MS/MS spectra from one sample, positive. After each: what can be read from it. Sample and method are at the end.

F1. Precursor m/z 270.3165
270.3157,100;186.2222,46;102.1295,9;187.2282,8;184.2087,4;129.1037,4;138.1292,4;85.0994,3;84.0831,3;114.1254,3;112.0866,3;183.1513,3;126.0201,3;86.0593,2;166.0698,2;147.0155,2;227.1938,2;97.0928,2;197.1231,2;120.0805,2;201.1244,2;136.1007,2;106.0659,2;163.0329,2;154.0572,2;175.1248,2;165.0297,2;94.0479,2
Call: Tentative composition C18H40N+. Likely class: Organonitrogen compounds. Elutes at 2.0 min.
Peak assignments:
85.0994 = C6H13+
102.1295 = C6H16N+
186.2222 = C12H28N+ (C6H12 lost)
270.3157 = precursor

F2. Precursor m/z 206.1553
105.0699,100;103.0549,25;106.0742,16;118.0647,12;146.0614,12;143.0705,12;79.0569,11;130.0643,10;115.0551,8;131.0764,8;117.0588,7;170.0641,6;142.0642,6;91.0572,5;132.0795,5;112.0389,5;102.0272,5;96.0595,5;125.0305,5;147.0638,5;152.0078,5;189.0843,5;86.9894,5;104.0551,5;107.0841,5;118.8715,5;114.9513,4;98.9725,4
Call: Likely formula C13H19NO ([M+H]+, ion C13H20NO+). Elutes at 2.0 min.
Peak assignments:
103.0549 = C8H7+
105.0699 = C8H9+
107.0841 = C8H11+ (C5H9NO lost)
118.0647 = C8H8N+ (C5H12O lost)
132.0795 = C9H10N+ (C4H10O lost)

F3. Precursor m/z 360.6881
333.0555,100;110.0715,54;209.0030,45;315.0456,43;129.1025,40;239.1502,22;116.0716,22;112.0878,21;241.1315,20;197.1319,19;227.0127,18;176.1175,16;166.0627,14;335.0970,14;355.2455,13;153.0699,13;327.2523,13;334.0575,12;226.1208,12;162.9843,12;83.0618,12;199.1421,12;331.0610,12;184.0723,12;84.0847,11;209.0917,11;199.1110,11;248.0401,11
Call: Fragments with one fitting formula: 116.0716 C5H10NO2+, 83.0618 C4H7N2+. Elutes at 2.0 min.

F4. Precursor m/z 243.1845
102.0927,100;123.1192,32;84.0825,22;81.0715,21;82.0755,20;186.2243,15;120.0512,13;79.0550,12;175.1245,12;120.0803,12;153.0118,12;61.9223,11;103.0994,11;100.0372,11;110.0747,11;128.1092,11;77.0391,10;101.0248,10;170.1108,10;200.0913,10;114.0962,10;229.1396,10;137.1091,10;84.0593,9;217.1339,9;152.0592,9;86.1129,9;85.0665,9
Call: Fragments with one fitting formula: 137.1091 C8H13N2+, 103.0994 C3H11N4+, 84.0825 C5H10N+, 81.0715 C6H9+, 79.0550 C6H7+. Possible markers: 84.0825 (lysine or pipecolate immonium). Elutes at 2.0 min.

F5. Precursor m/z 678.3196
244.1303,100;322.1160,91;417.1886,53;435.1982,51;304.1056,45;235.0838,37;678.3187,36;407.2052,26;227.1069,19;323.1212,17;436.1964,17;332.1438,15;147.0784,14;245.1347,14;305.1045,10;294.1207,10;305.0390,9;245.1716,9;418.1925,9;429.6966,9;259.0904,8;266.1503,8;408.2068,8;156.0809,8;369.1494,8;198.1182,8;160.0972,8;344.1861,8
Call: Tentative composition C29H44N9O10+. Elutes at 2.0 min.
Peak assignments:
156.0809 = C11H10N+
160.0972 = C7H14NO3+
227.1069 = C15H15O2+
245.1716 = C9H21N6O2+
678.3187 = precursor

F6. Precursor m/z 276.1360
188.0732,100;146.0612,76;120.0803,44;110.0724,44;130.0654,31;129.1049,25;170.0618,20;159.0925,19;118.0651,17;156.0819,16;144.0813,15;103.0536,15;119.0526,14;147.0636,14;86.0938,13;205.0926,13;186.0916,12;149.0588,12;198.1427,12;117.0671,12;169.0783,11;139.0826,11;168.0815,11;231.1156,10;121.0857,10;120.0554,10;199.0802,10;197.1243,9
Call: Likely formula C14H17N3O3 ([M+H]+, ion C14H18N3O3+). Likely class: Carboxylic acids and derivatives. Elutes at 2.0 min.
Candidates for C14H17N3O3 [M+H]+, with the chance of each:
Alanyl-tryptophan, CC(N)C(=O)NC(Cc1c[nH]c2ccccc12)C(=O)O, p=38%
2-(3-aminopropanoylamino)-3-(1H-indol-3-yl)propanoic acid, NCCC(=O)NC(Cc1c[nH]c2ccccc12)C(=O)O (in silico), p=3%
something else, p=59%
Peak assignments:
103.0536 = C8H7+
110.0724 = C5H8N3+
117.0671 = C4H9N2O2+
118.0651 = C8H8N+
120.0554 = C6H6N3+
120.0803 = C8H10N+
130.0654 = C9H8N+
144.0813 = C10H10N+
146.0612 = C9H8NO+
149.0588 = C9H9O2+
156.0819 = C11H10N+
159.0925 = C10H11N2+
168.0815 = C12H10N+
170.0618 = C11H8NO+
186.0916 = C12H12NO+ (C2H6N2O2 lost)
231.1156 = C13H15N2O2+ (CH3NO lost)

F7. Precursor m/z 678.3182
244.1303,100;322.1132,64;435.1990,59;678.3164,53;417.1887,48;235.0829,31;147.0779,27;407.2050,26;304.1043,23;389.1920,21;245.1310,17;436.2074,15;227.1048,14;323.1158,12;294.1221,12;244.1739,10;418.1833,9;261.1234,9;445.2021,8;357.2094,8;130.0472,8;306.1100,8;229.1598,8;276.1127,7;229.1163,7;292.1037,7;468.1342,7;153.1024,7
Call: Tentative composition C29H44N9O10+. Elutes at 2.0 min.
Peak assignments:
147.0779 = C5H11N2O3+
153.1024 = C8H13N2O+
229.1598 = C16H21O+
468.1342 = C18H22N5O10+
678.3164 = precursor

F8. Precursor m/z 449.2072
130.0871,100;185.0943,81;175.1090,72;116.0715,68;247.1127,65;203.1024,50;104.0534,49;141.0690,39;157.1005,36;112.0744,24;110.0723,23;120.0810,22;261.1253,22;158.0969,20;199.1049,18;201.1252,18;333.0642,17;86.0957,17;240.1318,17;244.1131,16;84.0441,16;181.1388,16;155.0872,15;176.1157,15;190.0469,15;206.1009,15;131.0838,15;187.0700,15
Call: Likely formula C18H32N4O7S ([M+H]+, ion C18H33N4O7S+). Elutes at 2.1 min.
Candidates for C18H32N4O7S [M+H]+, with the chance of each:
CSCCC(NC(=O)C(NC(=O)C(N)C(C)O)C(C)O)C(=O)N1CCCC1C(=O)O, p=38%
something else, p=62%
Peak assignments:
84.0441 = C4H6NO+
86.0957 = C5H12N+
104.0534 = C4H10NS+
110.0723 = C5H8N3+
116.0715 = C5H10NO2+
120.0810 = C8H10N+
130.0871 = C6H12NO2+
131.0838 = C10H11+
141.0690 = C11H9+
157.1005 = C12H13+
158.0969 = C11H12N+
175.1090 = C7H15N2O3+
187.0700 = C7H11N2O4+
190.0469 = C5H8N3O5+
199.1049 = C4H15N4O5+
203.1024 = C8H15N2O4+
261.1253 = C11H21N2O3S+

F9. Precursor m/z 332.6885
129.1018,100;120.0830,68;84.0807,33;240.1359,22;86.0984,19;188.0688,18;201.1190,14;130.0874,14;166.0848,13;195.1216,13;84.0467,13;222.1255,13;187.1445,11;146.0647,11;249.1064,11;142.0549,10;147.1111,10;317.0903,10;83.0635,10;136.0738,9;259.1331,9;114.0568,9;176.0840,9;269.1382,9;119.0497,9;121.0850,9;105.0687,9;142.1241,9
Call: Fragments with one fitting formula: 114.0568 C5H8NO2+, 86.0984 C5H12N+, 84.0807 C5H10N+. Possible markers: 86.0984 (leucine or isoleucine immonium), 84.0807 (lysine or pipecolate immonium). Elutes at 2.1 min.

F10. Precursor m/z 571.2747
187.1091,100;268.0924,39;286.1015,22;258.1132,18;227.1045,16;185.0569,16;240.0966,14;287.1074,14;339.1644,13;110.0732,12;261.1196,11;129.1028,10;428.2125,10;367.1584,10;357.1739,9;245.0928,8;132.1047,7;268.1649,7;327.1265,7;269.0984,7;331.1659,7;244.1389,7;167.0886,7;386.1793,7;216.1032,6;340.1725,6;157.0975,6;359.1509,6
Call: Likely formula C24H38N6O10 ([M+H]+, ion C24H39N6O10+). A better scan would help confirm this. Elutes at 2.1 min.
Peak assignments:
129.1028 = C6H13N2O+
157.0975 = C7H13N2O2+
187.1091 = C8H15N2O3+
216.1032 = C13H14NO2+
244.1389 = C9H18N5O3+
245.0928 = C13H13N2O3+
258.1132 = C15H16NO3+
261.1196 = C9H17N4O5+
268.0924 = C11H14N3O5+
428.2125 = C18H30N5O7+

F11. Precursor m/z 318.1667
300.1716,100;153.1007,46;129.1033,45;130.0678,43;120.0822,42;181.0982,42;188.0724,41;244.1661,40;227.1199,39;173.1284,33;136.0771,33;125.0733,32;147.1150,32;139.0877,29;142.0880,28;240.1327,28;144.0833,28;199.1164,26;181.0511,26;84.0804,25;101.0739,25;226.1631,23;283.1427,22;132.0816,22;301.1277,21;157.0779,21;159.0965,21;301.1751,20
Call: Likely formula C13H23N3O6 ([M+H]+, ion C13H24N3O6+). A better scan would help confirm this. Elutes at 2.1 min.
Peak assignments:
84.0804 = C5H10N+
120.0822 = C8H10N+
129.1033 = C6H13N2O+
132.0816 = C9H10N+
136.0771 = C8H10NO+
139.0877 = C7H11N2O+
142.0880 = C7H12NO2+
147.1150 = C11H15+
153.1007 = C8H13N2O+
157.0779 = C10H9N2+
173.1284 = C8H17N2O2+
181.0982 = C9H13N2O2+
188.0724 = C11H10NO2+
240.1327 = C11H18N3O3+ (C2H6O3 lost)
244.1661 = C11H22N3O3+ (C2H2O3 lost)

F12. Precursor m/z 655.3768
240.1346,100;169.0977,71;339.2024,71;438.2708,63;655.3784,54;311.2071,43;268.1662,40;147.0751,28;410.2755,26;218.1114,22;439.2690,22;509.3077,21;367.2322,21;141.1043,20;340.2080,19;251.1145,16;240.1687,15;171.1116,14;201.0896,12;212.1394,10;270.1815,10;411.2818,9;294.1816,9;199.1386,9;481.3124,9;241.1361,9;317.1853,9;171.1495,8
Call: Fragments with one fitting formula: 147.0751 C5H11N2O3+, 141.1043 C7H13N2O+. Elutes at 2.2 min.

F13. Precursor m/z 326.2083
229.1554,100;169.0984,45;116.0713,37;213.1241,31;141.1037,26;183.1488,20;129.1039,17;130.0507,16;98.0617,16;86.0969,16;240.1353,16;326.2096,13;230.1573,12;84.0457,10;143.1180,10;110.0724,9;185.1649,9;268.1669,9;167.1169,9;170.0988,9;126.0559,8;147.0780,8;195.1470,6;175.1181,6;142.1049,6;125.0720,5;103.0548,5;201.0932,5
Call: Likely formula C16H27N3O4 ([M+H]+, ion C16H28N3O4+). Elutes at 2.3 min.
Candidates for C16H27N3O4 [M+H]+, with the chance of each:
Ile-Pro-Pro, CCC(C)C(N)C(=O)N1CCCC1C(=O)N1CCCC1C(=O)O, p=15%
Leu-Pro-Pro, CC(C)CC(N)C(=O)N1CCCC1C(=O)N1CCCC1C(=O)O, p=5%
Pro-Pro-Ile, CCC(C)C(NC(=O)C1CCCN1C(=O)C1CCCN1)C(=O)O, p=5%
something else, p=75%
Peak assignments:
84.0457 = C4H6NO+
86.0969 = C5H12N+
98.0617 = C5H8NO+
103.0548 = C8H7+
110.0724 = C5H8N3+
116.0713 = C5H10NO2+
125.0720 = C6H9N2O+
126.0559 = C6H8NO2+
129.1039 = C6H13N2O+
130.0507 = C5H8NO3+
141.1037 = C7H13N2O+
143.1180 = C7H15N2O+
147.0780 = C5H11N2O3+
167.1169 = C9H15N2O+
169.0984 = C8H13N2O2+
183.1488 = C10H19N2O+
185.1649 = C10H21N2O+
201.0932 = C13H13O2+
213.1241 = C10H17N2O3+
229.1554 = C11H21N2O3+ (C5H7NO lost)
240.1353 = C11H18N3O3+ (C5H10O lost)
268.1669 = C13H22N3O3+ (C3H6O lost)
326.2096 = precursor

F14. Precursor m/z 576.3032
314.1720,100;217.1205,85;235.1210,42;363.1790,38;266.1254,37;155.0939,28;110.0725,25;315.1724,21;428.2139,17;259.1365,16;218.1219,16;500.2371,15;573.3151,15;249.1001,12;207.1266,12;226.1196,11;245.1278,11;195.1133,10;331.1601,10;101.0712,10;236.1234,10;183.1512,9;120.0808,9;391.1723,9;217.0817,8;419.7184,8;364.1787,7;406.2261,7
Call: Fragments with one fitting formula: 101.0712 C4H9N2O+. Elutes at 2.4 min.

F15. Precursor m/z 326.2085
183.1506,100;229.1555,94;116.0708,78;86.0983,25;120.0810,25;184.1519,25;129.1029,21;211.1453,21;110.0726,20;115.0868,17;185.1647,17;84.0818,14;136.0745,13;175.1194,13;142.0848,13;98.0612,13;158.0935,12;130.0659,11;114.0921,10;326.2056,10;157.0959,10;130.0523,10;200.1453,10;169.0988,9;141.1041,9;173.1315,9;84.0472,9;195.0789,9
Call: Likely formula C16H27N3O4 ([M+H]+, ion C16H28N3O4+). A better scan would help confirm this. Elutes at 2.4 min.
Peak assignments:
84.0818 = C5H10N+
86.0983 = C5H12N+
98.0612 = C5H8NO+
114.0921 = C6H12NO+
115.0868 = C5H11N2O+
116.0708 = C5H10NO2+
120.0810 = C8H10N+
129.1029 = C6H13N2O+
130.0659 = C9H8N+
136.0745 = C8H10NO+
141.1041 = C7H13N2O+
142.0848 = C7H12NO2+
157.0959 = C7H13N2O2+
158.0935 = C6H12N3O2+
169.0988 = C8H13N2O2+
173.1315 = C13H17+
183.1506 = C10H19N2O+
185.1647 = C10H21N2O+
200.1453 = C14H18N+
211.1453 = C11H19N2O2+
229.1555 = C11H21N2O3+ (C5H7NO lost)
326.2056 = precursor

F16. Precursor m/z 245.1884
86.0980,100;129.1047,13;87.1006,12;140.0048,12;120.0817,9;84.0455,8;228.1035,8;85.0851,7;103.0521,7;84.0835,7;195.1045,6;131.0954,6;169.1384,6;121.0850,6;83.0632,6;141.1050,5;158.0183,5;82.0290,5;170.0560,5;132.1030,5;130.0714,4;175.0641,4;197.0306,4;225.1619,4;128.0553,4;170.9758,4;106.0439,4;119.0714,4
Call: Likely formula C12H24N2O3 ([M+H]+, ion C12H25N2O3+). A better scan would help confirm this. Elutes at 2.4 min.
Peak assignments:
82.0290 = C4H4NO+
84.0455 = C4H6NO+
86.0980 = C5H12N+
103.0521 = C3H7N2O2+
120.0817 = C8H10N+
121.0850 = C5H13O3+
132.1030 = C6H14NO2+

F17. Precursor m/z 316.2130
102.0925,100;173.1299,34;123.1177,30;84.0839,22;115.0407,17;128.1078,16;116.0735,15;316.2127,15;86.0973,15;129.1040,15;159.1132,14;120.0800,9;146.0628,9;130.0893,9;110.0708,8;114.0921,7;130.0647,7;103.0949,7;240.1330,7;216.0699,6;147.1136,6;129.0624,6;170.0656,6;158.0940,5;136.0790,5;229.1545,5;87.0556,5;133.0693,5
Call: Likely formula C16H29NO5 ([M+H]+, ion C16H30NO5+). A better scan would help confirm this. Elutes at 2.5 min.
Candidates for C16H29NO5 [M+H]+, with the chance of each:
COC(=O)CCC(=O)OCCN1C(C)(C)CC(O)CC1(C)C, p=31%
C=C(CC(=O)OC)OOCCN1C(C)(C)CC(O)CC1(C)C, p=6%
COC(=O)CCC(=O)OCCN1C(C)(C)CCC(O)C1(C)C, p=4%
something else, p=59%
Peak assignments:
86.0973 = C5H12N+
102.0925 = C5H12NO+
114.0921 = C6H12NO+
115.0407 = C5H7O3+
120.0800 = C8H10N+
123.1177 = C9H15+
128.1078 = C7H14NO+
130.0647 = C9H8N+
316.2127 = precursor

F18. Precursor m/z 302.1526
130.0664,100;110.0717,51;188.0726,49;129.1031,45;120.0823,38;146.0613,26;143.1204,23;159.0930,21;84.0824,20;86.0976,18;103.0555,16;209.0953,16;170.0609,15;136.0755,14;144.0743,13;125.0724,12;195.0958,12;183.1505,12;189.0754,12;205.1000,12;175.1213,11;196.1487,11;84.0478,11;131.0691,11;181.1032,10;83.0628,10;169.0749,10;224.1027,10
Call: Fragments with one fitting formula: 86.0976 C5H12N+, 84.0824 C5H10N+. Possible markers: 86.0976 (leucine or isoleucine immonium), 84.0824 (lysine or pipecolate immonium). Ranked ion formulas (unconfirmed): C13H24N3O3S+ (score 0.15, explains 91%). Elutes at 2.5 min.

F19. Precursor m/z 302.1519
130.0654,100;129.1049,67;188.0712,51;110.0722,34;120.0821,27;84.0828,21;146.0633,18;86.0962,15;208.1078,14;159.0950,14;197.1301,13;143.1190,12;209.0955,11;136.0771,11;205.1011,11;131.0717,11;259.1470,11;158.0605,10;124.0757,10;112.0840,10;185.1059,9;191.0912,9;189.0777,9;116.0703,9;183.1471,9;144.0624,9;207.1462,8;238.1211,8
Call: Neutral losses: HNCO to 259.1470. Fragments with one fitting formula: 116.0703 C5H10NO2+, 86.0962 C5H12N+. Possible markers: 86.0962 (leucine or isoleucine immonium). Elutes at 2.5 min.

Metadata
Source given for the study: environmental samples
Acquired on: maXis
Preparation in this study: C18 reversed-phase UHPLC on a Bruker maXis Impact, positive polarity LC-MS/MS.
Material: bacterial isolate
Setting: cave
Data set: Cave Bacteria Metabolic Profiling
MassIVE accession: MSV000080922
